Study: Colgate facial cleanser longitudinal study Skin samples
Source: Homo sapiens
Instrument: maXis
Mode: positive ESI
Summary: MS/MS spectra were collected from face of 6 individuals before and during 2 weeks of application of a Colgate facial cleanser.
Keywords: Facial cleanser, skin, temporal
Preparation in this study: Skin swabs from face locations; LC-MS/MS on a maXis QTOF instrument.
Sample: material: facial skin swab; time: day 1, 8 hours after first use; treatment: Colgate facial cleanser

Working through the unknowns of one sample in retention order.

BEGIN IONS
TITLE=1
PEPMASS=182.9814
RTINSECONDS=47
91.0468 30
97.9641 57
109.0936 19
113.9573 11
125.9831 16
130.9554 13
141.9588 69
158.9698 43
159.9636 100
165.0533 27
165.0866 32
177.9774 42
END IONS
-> Reads as inorganic or metal-containing ion. A better scan would help confirm this. (p = 0.69)

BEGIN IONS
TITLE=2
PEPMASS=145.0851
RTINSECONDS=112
89.0592 48 C4H9O2+
131.9715 20
145.0852 100 C7H13O3+ (precursor)
END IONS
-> Tentative composition C7H13O3+. A better scan would help confirm this. (p = 0.71)

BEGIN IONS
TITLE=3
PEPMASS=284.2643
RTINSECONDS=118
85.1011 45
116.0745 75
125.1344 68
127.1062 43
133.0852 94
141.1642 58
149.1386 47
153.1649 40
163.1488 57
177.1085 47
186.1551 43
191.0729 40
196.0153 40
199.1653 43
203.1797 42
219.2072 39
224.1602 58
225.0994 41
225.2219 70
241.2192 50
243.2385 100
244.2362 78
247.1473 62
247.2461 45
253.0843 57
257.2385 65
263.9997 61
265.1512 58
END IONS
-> Unknown.
